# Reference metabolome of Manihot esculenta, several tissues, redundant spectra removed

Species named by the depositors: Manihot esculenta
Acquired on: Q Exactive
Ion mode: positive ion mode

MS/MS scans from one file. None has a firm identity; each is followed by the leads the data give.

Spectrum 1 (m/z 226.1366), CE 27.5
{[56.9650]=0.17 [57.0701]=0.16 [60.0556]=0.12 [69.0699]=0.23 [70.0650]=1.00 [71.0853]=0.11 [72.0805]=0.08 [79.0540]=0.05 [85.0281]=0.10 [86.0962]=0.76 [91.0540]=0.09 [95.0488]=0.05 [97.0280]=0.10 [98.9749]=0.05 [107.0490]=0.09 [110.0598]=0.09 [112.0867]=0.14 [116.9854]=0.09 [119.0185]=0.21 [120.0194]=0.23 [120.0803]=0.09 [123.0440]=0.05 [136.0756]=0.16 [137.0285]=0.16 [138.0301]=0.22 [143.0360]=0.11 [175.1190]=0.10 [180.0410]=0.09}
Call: By mass alone: 120.0803 C8H10N+, 112.0867 C5H10N3+, 91.0540 C7H7+, 86.0962 C5H12N+, 79.0540 C6H7+, 72.0805 C4H10N+, 71.0853 C5H11+, 70.0650 C4H8N+, 69.0699 C5H9+, 57.0701 C4H9+. Formula: undetermined. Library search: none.

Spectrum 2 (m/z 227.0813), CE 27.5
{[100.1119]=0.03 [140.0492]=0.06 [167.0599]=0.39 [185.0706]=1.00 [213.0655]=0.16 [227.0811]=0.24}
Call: Likely methyl 9H-pyrido[3,4-b]indole-3-carboxylate, COC(=O)c1cc2c(cn1)[nH]c1ccccc12 (C13H10N2O2, [M+H]+). Estimated probability 0.73.
Structure candidates for C13H10N2O2 [M+H]+, most likely first: methyl 9H-pyrido[3,4-b]indole-3-carboxylate, COC(=O)c1cc2c(cn1)[nH]c1ccccc12 0.73 | COC(=O)c1nccc2c1[nH]c1ccccc12 0.08 | not listed 0.19
Assigned peaks: 140.0492 = C10H6N+ | 167.0599 = C11H7N2+ (*c1cc2c(cn1)[nH]c1ccccc12) | 185.0706 = C11H9N2O+ | 213.0655 = C12H9N2O2+ | 227.0811 = precursor

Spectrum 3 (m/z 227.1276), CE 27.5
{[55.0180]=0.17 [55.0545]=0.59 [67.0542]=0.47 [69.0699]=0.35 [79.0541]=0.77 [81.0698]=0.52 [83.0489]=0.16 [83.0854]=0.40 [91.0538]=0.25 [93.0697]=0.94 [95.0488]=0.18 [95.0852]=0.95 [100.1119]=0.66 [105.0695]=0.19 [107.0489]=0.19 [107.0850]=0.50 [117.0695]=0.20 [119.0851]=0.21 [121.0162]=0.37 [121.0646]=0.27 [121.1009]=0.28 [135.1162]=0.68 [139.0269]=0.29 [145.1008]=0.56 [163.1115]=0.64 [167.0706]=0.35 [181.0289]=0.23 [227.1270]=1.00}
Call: Ion C12H19O4+, likely [M+H]+ of C12H18O4; structure open. Estimated probability 0.85.
Assigned peaks: 55.0180 = C3H3O+ | 55.0545 = C4H7+ | 67.0542 = C5H7+ | 69.0699 = C5H9+ | 79.0541 = C6H7+ | 81.0698 = C6H9+ | 83.0489 = C5H7O+ | 83.0854 = C6H11+ | 91.0538 = C7H7+ | 93.0697 = C7H9+ | 95.0488 = C6H7O+ | 95.0852 = C7H11+ | 105.0695 = C8H9+ | 107.0489 = C7H7O+ | 107.0850 = C8H11+ | 117.0695 = C9H9+ | 119.0851 = C9H11+ | 121.0646 = C8H9O+ | 121.1009 = C9H13+ | 135.1162 = C10H15+ | 145.1008 = C11H13+ | 163.1115 = C11H15O+ | 167.0706 = C9H11O3+ | 227.1270 = precursor

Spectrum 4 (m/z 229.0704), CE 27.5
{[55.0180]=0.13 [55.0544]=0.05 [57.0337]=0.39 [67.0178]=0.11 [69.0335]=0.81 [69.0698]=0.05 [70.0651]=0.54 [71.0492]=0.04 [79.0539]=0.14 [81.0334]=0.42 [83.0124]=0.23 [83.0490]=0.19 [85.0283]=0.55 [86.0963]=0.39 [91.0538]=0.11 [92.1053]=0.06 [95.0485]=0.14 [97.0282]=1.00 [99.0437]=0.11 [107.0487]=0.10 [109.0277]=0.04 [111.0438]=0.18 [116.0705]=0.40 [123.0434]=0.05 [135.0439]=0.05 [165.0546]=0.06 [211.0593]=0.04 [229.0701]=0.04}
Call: Neutral losses: C5H8O4 to 97.0282, C6H10O4 to 83.0124, C6H10O5 to 67.0178. By mass alone: 111.0438 C6H7O2+, 107.0487 C7H7O+, 99.0437 C5H7O2+, 97.0282 C5H5O2+, 91.0538 C7H7+, 85.0283 C4H5O2+, 83.0490 C5H7O+, 83.0124 C4H3O2+, 81.0334 C5H5O+, 79.0539 C6H7+, 70.0651 C4H8N+, 69.0335 C4H5O+, 67.0178 C4H3O+, 57.0337 C3H5O+, 55.0180 C3H3O+. Formula: undetermined. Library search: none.

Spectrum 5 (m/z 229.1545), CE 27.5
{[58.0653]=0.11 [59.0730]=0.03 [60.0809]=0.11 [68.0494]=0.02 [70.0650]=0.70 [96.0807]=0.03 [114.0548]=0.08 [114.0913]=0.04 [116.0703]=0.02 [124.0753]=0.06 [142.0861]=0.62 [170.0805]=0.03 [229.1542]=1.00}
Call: Tentatively Tmap, CC(C(=O)N1CCCC1C(=O)[O-])[N+](C)(C)C (C11H21N2O3, [M]+). Class: Carboxylic acids and derivatives. Estimated probability 0.70.
Structure candidates for C11H20N2O3 [M]+, most likely first: Tmap, CC(C(=O)N1CCCC1C(=O)[O-])[N+](C)(C)C 0.70 | not listed 0.30
Assigned peaks: 58.0653 = C3H8N+ | 60.0809 = C3H10N+ | 70.0650 = C4H8N+ | 96.0807 = C6H10N+ | 114.0548 = C5H8NO2+ | 114.0913 = C6H12NO+ | 124.0753 = C7H10NO+ | 142.0861 = C7H12NO2+ | 170.0805 = C8H12NO3+ | 229.1542 = precursor

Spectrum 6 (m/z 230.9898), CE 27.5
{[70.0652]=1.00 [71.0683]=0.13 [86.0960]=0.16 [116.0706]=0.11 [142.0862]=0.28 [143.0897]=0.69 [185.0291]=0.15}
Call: Formula: undetermined. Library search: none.

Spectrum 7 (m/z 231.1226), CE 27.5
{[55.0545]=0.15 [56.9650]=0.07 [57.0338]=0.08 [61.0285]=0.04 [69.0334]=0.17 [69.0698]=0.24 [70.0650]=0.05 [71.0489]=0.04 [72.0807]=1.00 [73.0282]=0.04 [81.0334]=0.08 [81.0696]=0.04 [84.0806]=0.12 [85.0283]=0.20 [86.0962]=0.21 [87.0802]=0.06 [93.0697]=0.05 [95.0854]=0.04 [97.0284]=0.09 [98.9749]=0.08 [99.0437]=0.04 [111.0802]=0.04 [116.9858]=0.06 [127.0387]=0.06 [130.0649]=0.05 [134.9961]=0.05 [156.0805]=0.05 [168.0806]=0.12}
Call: Neutral losses: C6H10O5 to 69.0698. By mass alone: 127.0387 C6H7O3+, 97.0284 C5H5O2+, 87.0802 C5H11O+, 86.0962 C5H12N+, 85.0283 C4H5O2+, 84.0806 C5H10N+, 81.0334 C5H5O+, 72.0807 C4H10N+, 70.0650 C4H8N+, 69.0698 C5H9+, 69.0334 C4H5O+, 57.0338 C3H5O+, 55.0545 C4H7+. Formula: undetermined. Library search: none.

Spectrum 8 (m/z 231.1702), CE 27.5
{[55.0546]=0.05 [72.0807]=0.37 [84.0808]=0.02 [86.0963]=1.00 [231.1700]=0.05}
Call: [M+H]+ of C11H22N2O3; a weak lead is H-Ile-Val-OH, CCC(C)C(N)C(=O)NC(C(=O)O)C(C)C or something close to it. Class: Carboxylic acids and derivatives. Estimated probability 0.52.
Structure candidates for C11H22N2O3 [M+H]+, most likely first: H-Ile-Val-OH, CCC(C)C(N)C(=O)NC(C(=O)O)C(C)C 0.52 | Leucylvaline, CC(C)CC(N)C(=O)NC(C(=O)O)C(C)C 0.06 | not listed 0.42
Assigned peaks: 55.0546 = C4H7+ | 72.0807 = C4H10N+ | 86.0963 = C5H12N+ | 231.1700 = precursor

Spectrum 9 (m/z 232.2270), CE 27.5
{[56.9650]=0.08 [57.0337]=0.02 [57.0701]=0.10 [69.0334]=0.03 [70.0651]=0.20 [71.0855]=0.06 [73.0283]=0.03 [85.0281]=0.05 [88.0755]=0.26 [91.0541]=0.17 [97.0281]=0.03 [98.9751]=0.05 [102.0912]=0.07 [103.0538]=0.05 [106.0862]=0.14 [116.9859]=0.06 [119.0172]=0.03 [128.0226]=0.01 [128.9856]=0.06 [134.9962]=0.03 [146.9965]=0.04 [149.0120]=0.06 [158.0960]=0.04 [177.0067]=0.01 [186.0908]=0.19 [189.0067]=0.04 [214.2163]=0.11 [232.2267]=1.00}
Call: Ion C13H30NO2+, likely [M+H]+ of C13H29NO2; structure open.

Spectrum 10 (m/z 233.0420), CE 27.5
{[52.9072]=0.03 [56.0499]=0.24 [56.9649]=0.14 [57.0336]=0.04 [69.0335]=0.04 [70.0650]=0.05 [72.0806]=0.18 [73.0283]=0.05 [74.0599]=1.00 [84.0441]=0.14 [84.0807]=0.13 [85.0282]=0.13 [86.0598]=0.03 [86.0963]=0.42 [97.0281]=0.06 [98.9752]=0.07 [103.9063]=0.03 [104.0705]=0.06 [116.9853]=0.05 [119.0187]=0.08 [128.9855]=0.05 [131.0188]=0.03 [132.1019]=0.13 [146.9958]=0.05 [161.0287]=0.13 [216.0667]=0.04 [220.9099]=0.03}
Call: By mass alone: 104.0705 C4H10NO2+, 97.0281 C5H5O2+, 85.0282 C4H5O2+, 84.0807 C5H10N+, 84.0441 C4H6NO+, 74.0599 C3H8NO+, 72.0806 C4H10N+, 56.0499 C3H6N+. Formula: undetermined. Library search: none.

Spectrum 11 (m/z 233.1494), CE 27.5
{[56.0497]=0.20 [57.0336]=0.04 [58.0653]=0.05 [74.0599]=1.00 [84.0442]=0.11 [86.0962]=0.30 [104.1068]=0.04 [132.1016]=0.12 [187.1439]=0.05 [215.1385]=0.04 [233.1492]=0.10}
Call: Ion C10H21N2O4+, likely [M+H]+ of C10H20N2O4; structure open. Class: Carboxylic acids and derivatives. Estimated probability 0.99.
Structure candidates for C10H20N2O4 [M+H]+, most likely first: Threonylleucine, CC(C)CC(NC(=O)C(N)C(C)O)C(=O)O 0.30 | Thr-Ile, CCC(C)C(NC(=O)C(N)C(C)O)C(=O)O 0.10 | not listed 0.60
Assigned peaks: 56.0497 = C3H6N+ | 58.0653 = C3H8N+ | 74.0599 = C3H8NO+ | 84.0442 = C4H6NO+ | 86.0962 = C5H12N+ | 104.1068 = C5H14NO+ | 132.1016 = C6H14NO2+ | 187.1439 = C9H19N2O2+ | 215.1385 = C10H19N2O3+ | 233.1492 = precursor

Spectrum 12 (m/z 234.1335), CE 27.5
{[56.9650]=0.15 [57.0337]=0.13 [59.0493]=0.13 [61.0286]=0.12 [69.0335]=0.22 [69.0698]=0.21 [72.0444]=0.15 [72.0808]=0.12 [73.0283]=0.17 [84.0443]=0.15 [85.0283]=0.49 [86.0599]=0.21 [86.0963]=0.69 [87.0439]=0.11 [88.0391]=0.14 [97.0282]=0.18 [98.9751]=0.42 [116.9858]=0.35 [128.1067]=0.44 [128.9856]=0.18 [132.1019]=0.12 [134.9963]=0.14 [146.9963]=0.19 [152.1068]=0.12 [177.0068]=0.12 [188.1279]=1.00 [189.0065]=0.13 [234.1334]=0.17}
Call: Ion formula probably C10H20NO5+. Estimated probability 0.87.
Assigned peaks: 57.0337 = C3H5O+ | 59.0493 = C3H7O+ | 61.0286 = C2H5O2+ | 69.0335 = C4H5O+ | 69.0698 = C5H9+ | 72.0444 = C3H6NO+ | 72.0808 = C4H10N+ | 73.0283 = C3H5O2+ | 84.0443 = C4H6NO+ | 85.0283 = C4H5O2+ | 86.0599 = C4H8NO+ | 86.0963 = C5H12N+ | 87.0439 = C4H7O2+ | 88.0391 = C3H6NO2+ | 97.0282 = C5H5O2+ | 128.1067 = C7H14NO+ | 132.1019 = C6H14NO2+ | 152.1068 = C9H14NO+ | 188.1279 = C9H18NO3+ | 234.1334 = precursor

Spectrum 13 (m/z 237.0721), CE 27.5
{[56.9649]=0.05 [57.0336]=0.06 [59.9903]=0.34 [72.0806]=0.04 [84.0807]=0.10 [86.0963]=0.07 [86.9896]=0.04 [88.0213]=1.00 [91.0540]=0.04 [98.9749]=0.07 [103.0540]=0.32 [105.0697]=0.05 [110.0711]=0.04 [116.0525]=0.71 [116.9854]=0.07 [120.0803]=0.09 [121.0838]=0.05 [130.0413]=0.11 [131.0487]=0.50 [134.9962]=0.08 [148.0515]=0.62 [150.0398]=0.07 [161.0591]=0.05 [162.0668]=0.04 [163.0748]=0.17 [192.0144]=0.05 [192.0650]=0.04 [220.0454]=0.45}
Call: Ion formula probably C8H17N2O2S2+. Estimated probability 0.59.
Assigned peaks: 57.0336 = C3H5O+ | 59.9903 = CH2NS+ | 84.0807 = C5H10N+ | 86.0963 = C5H12N+ | 88.0213 = C3H6NS+ | 91.0540 = C7H7+ | 103.0540 = C8H7+ | 105.0697 = C8H9+ | 116.0525 = C5H10NS+ | 120.0803 = C8H10N+ | 150.0398 = C5H12NS2+ | 192.0144 = C6H10NO2S2+ | 220.0454 = C8H14NO2S2+

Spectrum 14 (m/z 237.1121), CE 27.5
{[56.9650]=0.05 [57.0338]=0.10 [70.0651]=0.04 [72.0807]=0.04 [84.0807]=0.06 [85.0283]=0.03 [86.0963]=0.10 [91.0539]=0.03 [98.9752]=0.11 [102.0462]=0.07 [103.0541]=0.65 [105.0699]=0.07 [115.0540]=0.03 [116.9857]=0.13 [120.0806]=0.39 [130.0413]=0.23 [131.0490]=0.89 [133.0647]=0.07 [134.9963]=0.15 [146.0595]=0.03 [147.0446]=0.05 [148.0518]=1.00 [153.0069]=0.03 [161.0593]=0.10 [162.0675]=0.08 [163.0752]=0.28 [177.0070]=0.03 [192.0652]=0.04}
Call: By mass alone: 120.0806 C8H10N+, 105.0699 C8H9+, 103.0541 C8H7+, 86.0963 C5H12N+, 84.0807 C5H10N+, 57.0338 C3H5O+. Formula: undetermined. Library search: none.

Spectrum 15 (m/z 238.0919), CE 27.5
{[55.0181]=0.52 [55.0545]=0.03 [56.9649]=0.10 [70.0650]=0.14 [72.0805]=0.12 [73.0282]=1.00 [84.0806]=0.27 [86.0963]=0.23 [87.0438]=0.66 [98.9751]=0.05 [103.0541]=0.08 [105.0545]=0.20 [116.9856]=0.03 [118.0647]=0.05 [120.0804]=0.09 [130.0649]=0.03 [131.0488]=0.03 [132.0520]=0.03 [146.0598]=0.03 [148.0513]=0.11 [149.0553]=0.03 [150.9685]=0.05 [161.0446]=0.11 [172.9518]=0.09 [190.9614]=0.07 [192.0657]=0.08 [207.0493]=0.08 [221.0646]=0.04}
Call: Ion formula probably C8H16NO7+. Estimated probability 0.83.
Assigned peaks: 55.0181 = C3H3O+ | 70.0650 = C4H8N+ | 72.0805 = C4H10N+ | 73.0282 = C3H5O2+ | 84.0806 = C5H10N+ | 86.0963 = C5H12N+ | 87.0438 = C4H7O2+ | 105.0545 = C4H9O3+ | 161.0446 = C6H9O5+ | 207.0493 = C7H11O7+ | 221.0646 = C8H13O7+

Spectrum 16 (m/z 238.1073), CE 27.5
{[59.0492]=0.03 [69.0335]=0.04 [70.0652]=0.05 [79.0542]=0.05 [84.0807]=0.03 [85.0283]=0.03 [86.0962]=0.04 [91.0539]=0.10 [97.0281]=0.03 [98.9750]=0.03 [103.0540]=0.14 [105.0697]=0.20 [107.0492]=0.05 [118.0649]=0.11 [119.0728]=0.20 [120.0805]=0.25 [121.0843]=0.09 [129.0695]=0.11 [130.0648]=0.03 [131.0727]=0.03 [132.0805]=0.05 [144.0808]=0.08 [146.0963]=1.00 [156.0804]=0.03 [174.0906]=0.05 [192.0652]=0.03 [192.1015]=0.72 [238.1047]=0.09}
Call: [M+H]+ of C12H15NO4; a weak lead is 1-carboxyethylphenylalanine, CC(NC(Cc1ccccc1)C(=O)O)C(=O)O or something close to it. Class: Carboxylic acids and derivatives. Estimated probability 0.63.
Structure candidates for C12H15NO4 [M+H]+, most likely first: 1-carboxyethylphenylalanine, CC(NC(Cc1ccccc1)C(=O)O)C(=O)O 0.27 | not listed 0.73
Assigned peaks: 69.0335 = C4H5O+ | 70.0652 = C4H8N+ | 79.0542 = C6H7+ | 91.0539 = C7H7+ | 103.0540 = C8H7+ | 105.0697 = C8H9+ | 107.0492 = C7H7O+ | 118.0649 = C8H8N+ | 119.0728 = C8H9N+• | 120.0805 = C8H10N+ | 129.0695 = C10H9+ | 132.0805 = C9H10N+ | 144.0808 = C10H10N+ | 146.0963 = C10H12N+ | 174.0906 = C11H12NO+ | 192.1015 = C11H14NO2+ | 238.1047 = precursor

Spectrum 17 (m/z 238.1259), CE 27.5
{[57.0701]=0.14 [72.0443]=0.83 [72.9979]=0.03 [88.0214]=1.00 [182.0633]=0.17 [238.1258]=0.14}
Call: Tentatively O-(4-tert-butylphenyl) N,N-dimethylcarbamothioate, CN(C)C(=S)Oc1ccc(C(C)(C)C)cc1 (C13H19NOS, [M+H]+). Class: Benzene and substituted derivatives. Estimated probability 0.53.
Structure candidates for C13H19NOS [M+H]+, most likely first: O-(4-tert-butylphenyl) N,N-dimethylcarbamothioate, CN(C)C(=S)Oc1ccc(C(C)(C)C)cc1 0.53 | not listed 0.47
Assigned peaks: 57.0701 = C4H9+ | 72.0443 = C3H6NO+ | 88.0214 = C3H6NS+ | 182.0633 = C9H12NOS+ | 238.1258 = precursor

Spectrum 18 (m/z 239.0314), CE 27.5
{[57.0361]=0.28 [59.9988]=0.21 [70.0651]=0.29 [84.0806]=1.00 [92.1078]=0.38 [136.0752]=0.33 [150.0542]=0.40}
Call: By mass alone: 84.0806 C5H10N+, 70.0651 C4H8N+. Formula: undetermined. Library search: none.

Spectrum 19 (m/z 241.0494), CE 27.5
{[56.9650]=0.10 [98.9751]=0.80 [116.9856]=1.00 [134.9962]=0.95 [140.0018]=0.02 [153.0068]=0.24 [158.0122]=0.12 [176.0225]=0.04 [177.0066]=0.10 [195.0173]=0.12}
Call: Likely calcium adduct ion: CaC8H13N2O4+. Estimated probability 0.58.
